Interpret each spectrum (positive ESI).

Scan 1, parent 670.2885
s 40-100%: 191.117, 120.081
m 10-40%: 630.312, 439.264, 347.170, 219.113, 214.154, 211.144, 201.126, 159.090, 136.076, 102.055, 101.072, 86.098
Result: Fragments with one fitting formula: 136.076 C8H10NO+, 120.081 C8H10N+, 102.055 C4H8NO2+. Retention time: 4.1 min.

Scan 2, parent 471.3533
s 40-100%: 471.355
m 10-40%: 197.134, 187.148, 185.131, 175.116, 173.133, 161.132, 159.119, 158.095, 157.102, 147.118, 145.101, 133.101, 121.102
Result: The ion is C24H47N4O5+. A better scan would help confirm this. (p = 0.92). Retention time: 4.8 min.
Annotated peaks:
  m/z 471.355 C24H47N4O5+ precursor
  m/z 187.148 C14H19+
  m/z 173.133 C13H17+
  m/z 161.132 C12H17+
  m/z 157.102 C12H13+
  m/z 145.101 C11H13+
  m/z 133.101 C10H13+
  m/z 121.102 C9H13+

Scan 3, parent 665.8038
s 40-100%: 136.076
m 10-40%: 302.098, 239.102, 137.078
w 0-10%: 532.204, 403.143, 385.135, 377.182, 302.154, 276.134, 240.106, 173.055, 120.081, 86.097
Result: Fragments with one fitting formula: 136.076 C8H10NO+, 120.081 C8H10N+. Retention time: 4.4 min.

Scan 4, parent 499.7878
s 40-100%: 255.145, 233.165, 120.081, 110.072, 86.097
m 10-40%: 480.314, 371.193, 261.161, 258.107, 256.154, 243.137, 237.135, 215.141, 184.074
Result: Fragments with one fitting formula: 120.081 C8H10N+, 110.072 C5H8N3+. Retention time: 4.2 min.

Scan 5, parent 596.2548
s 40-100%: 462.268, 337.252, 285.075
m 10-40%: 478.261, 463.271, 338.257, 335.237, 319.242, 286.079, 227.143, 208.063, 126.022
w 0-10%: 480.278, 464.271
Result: The ion is C26H46NO10S2+. Retention time: 4.4 min.

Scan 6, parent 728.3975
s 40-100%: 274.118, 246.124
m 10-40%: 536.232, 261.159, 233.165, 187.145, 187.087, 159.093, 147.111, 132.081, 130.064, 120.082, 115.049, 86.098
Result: Fragments with one fitting formula: 132.081 C9H10N+. Retention time: 4.4 min.

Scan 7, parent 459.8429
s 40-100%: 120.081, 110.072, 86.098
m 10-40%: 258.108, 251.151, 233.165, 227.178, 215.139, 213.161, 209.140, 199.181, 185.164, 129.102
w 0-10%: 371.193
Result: Fragments with one fitting formula: 120.081 C8H10N+, 110.072 C5H8N3+. Retention time: 4.1 min.

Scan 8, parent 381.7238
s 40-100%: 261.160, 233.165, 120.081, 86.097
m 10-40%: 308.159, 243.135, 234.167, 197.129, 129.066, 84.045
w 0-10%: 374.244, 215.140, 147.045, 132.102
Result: Fragments with one fitting formula: 132.102 C6H14NO2+, 129.066 C5H9N2O2+, 120.081 C8H10N+. Retention time: 4.3 min.

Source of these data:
Sample origin: Mus musculus
Acquired on: maXis
Preparation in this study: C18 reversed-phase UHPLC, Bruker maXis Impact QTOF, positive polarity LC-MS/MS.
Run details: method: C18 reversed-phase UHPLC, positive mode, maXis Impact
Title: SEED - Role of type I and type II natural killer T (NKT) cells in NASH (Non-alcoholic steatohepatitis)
